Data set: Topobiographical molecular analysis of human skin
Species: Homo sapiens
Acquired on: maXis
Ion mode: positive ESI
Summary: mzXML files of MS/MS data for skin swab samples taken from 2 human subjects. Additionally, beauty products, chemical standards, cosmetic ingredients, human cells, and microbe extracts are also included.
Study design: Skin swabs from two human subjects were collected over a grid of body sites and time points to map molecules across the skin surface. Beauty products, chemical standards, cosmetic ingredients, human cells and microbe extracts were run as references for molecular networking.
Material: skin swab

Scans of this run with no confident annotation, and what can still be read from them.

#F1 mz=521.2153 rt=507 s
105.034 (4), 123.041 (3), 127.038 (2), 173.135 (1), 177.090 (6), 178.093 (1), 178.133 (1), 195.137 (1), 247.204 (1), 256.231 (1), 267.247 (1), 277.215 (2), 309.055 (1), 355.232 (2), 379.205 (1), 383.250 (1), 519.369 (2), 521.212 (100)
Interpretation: Likely formula C28H34O8 ([M+Na]+, ion C28H34NaO8+). Another ion of the same compound would help confirm this.
Peak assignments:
- 105.034 = C7H5O+
- 123.041 = C5H8NaO2+
- 127.038 = C6H7O3+
- 177.090 = C11H13O2+
- 195.137 = C12H19O2+
- 309.055 = C12H14NaO8+
- 521.212 = C28H34NaO8+ precursor

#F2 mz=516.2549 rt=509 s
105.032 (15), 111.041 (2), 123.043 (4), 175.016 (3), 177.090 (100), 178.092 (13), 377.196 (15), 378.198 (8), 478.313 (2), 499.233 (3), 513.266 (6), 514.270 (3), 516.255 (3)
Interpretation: Likely formula C28H34O8 ([M+NH4]+, ion C28H38NO8+).
Peak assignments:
- 105.032 = C7H5O+
- 177.090 = C11H13O2+
- 516.255 = C28H38NO8+ precursor

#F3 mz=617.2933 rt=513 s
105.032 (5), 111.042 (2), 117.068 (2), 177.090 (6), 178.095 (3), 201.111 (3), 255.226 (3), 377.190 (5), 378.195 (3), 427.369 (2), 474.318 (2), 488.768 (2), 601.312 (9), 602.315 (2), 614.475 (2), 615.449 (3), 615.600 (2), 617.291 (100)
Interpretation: Best ion formula, uncertain: C31H46NaO11+. Another ion of the same compound would help confirm this.

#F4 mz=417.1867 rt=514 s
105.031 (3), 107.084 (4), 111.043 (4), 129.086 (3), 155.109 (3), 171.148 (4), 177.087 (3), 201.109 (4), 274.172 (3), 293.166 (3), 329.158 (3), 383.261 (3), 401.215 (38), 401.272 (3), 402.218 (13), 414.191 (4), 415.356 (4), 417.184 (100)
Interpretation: Best ion formula, uncertain: C21H30NaO7+. Another ion of the same compound would help confirm this.

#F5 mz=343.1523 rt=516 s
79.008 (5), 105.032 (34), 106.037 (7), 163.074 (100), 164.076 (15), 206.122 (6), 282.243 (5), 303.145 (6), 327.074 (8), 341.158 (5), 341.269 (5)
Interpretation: [M+H]+ of C20H22O5; best candidate, uncertain: Di(propylene glycol) dibenzoate, CC(COCC(C)OC(=O)c1ccccc1)OC(=O)c1ccccc1. A better scan would help confirm this.
Chance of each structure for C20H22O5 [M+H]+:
- Di(propylene glycol) dibenzoate, CC(COCC(C)OC(=O)c1ccccc1)OC(=O)c1ccccc1 (52%)
- 3-(3-benzoyloxypropoxy)propyl benzoate, O=C(OCCCOCCCOC(=O)c1ccccc1)c1ccccc1 (9%)
- 2-(2-benzoyloxypropoxy)propyl benzoate, CC(COC(=O)c1ccccc1)OCC(C)OC(=O)c1ccccc1 (7%)
- none of these (32%)
Peak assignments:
- 105.032 = C7H5O+
- 163.074 = C10H11O2+ (C10H12O3 lost)

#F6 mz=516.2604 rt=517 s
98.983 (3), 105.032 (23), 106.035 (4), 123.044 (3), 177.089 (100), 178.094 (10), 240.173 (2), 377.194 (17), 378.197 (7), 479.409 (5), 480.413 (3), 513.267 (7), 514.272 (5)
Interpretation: Likely formula C28H34O8 ([M+NH4]+, ion C28H38NO8+).
Peak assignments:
- 105.032 = C7H5O+
- 177.089 = C11H13O2+
- 377.194 = C21H29O6+ (C7H9NO2 lost)

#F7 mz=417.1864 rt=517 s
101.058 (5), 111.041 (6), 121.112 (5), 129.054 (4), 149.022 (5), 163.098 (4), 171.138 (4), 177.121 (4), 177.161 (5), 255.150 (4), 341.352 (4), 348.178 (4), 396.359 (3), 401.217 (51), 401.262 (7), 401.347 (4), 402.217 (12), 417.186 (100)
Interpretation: Best ion formula, uncertain: C21H30NaO7+. Another ion of the same compound would help confirm this.

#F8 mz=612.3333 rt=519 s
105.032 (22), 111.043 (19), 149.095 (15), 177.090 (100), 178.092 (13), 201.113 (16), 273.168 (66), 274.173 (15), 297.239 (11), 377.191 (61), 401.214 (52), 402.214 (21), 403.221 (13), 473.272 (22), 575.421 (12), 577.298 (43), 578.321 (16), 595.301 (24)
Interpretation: Best ion formula, uncertain: C31H50NO11+. A better scan would help confirm this.
Peak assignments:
- 105.032 = C7H5O+
- 111.043 = C6H7O2+
- 149.095 = C10H13O+
- 177.090 = C11H13O2+
- 273.168 = C14H25O5+
- 297.239 = C18H33O3+
- 377.191 = C21H29O6+
- 401.214 = C20H33O8+
- 402.214 = C19H32NO8+
- 473.272 = C24H41O9+ (C7H9NO2 lost)
- 577.298 = C31H45O10+ (H2O + NH3 lost)
- 595.301 = C31H47O11+ (NH3 lost)

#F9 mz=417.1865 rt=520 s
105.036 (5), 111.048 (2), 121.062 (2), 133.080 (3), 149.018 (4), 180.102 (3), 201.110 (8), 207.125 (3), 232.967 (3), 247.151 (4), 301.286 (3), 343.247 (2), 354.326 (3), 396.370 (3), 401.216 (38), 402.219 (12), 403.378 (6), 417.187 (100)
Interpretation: Best ion formula, uncertain: C21H30NaO7+. Another ion of the same compound would help confirm this.

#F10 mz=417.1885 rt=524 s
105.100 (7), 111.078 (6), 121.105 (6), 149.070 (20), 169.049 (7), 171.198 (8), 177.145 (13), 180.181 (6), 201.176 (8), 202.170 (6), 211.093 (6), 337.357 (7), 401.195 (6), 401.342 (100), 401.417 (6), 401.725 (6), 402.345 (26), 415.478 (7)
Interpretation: Best ion formula, uncertain: C21H30NaO7+. Another ion of the same compound would help confirm this.

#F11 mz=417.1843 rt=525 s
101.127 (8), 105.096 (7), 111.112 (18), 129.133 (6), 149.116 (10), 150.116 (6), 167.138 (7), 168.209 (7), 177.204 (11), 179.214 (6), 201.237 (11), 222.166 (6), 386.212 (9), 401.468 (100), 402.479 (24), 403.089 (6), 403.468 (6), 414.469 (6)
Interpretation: Best ion formula, uncertain: C21H30NaO7+. Another ion of the same compound would help confirm this.

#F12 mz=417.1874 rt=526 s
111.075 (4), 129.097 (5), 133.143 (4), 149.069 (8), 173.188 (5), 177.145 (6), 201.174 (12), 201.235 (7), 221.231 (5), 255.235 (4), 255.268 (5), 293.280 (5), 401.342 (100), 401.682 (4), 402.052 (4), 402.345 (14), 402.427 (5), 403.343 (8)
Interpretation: Best ion formula, uncertain: C21H30NaO7+. Another ion of the same compound would help confirm this.

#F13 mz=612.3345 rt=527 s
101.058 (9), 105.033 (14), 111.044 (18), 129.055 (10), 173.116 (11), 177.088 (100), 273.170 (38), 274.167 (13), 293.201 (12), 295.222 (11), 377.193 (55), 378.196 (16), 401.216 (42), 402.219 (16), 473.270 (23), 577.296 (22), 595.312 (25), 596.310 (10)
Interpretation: Likely formula C31H46O11 ([M+NH4]+, ion C31H50NO11+).
Peak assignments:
- 101.058 = C5H9O2+
- 105.033 = C7H5O+
- 111.044 = C6H7O2+
- 129.055 = C6H9O3+
- 173.116 = C9H17O3+
- 177.088 = C11H13O2+
- 273.170 = C14H25O5+
- 295.222 = C18H31O3+
- 377.193 = C21H29O6+
- 401.216 = C20H33O8+
- 473.270 = C24H41O9+ (C7H9NO2 lost)
- 577.296 = C31H45O10+ (H2O + NH3 lost)
- 595.312 = C31H47O11+ (NH3 lost)

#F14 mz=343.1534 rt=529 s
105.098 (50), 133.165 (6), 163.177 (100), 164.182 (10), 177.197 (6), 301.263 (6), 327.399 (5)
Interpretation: Ion formula C20H23O5+; adduct and structure open. A better scan would help confirm this. Much of the strong signal is not assigned to this ion.

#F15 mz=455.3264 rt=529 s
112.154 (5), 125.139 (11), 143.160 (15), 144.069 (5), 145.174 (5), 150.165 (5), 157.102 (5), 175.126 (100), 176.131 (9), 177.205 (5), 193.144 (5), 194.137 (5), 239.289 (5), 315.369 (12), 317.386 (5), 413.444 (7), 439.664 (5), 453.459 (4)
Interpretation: Best ion formula, uncertain: C26H48O4P+. A better scan would help confirm this.

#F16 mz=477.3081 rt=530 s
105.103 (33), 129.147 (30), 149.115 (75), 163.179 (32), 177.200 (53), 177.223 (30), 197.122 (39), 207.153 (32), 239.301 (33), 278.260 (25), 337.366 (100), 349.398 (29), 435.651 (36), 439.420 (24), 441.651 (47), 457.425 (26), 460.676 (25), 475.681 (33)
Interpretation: Best ion formula, uncertain: C26H47NaO4P+. A better scan would help confirm this. Much of the strong signal is not assigned to this ion.

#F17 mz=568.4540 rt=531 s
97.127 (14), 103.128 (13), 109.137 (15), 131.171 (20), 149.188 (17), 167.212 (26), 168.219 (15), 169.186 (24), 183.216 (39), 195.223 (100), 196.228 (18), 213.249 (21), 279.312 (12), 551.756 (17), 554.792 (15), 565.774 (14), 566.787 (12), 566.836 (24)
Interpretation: Best ion formula, uncertain: C33H62NO6+. A better scan would help confirm this. Much of the strong signal is not assigned to this ion.

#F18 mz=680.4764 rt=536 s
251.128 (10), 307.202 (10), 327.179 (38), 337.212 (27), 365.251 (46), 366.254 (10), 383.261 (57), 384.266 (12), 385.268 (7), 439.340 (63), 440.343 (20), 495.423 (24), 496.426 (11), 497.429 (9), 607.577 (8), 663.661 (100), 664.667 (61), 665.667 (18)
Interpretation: Best ion formula, uncertain: C42H67NO4P+. A better scan would help confirm this.

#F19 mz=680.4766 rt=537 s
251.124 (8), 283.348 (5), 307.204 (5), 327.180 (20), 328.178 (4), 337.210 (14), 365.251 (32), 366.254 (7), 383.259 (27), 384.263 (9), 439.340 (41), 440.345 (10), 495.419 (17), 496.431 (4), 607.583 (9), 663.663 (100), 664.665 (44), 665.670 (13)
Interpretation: Best ion formula, uncertain: C42H67NO4P+. A better scan would help confirm this. Much of the strong signal is not assigned to this ion.

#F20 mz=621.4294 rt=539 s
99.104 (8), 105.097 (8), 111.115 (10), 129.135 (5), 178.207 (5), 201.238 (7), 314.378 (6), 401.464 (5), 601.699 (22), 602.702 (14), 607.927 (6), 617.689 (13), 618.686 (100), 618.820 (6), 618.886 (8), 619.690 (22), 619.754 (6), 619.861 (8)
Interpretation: Ion formula C34H62NaO8+; adduct and structure open. Another ion of the same compound would help confirm this. Much of the strong signal is not assigned to this ion.

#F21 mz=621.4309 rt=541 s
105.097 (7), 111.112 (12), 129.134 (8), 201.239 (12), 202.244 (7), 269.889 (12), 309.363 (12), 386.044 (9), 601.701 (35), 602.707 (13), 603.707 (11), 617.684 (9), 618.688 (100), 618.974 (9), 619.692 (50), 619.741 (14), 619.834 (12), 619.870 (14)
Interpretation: Ion formula C34H62NaO8+; adduct and structure open. Another ion of the same compound would help confirm this. Much of the strong signal is not assigned to this ion.

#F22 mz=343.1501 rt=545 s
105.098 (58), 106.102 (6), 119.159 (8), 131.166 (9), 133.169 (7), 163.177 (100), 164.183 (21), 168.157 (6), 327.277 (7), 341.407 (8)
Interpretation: Best ion formula, uncertain: C20H23O5+. A better scan would help confirm this. Much of the strong signal is not assigned to this ion.

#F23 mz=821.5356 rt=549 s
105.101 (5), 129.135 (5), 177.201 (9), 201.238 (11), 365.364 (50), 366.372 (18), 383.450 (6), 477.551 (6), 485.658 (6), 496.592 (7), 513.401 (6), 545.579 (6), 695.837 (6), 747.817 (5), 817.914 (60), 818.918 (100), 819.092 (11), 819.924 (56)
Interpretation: Best ion formula, uncertain: C44H78NaO12+. Another ion of the same compound would help confirm this. Much of the strong signal is not assigned to this ion.

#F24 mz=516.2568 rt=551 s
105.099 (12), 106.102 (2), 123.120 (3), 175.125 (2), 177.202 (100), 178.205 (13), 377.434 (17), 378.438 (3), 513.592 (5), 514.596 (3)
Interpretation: Best ion formula, uncertain: C28H38NO8+. A better scan would help confirm this. Much of the strong signal is not assigned to this ion.

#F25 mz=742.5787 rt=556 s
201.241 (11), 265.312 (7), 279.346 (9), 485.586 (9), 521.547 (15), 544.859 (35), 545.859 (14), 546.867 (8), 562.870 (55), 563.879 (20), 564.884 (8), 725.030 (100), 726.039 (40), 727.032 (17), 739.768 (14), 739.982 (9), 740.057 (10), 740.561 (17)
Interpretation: Best ion formula, uncertain: C42H80NO9+. A better scan would help confirm this. Much of the strong signal is not assigned to this ion.
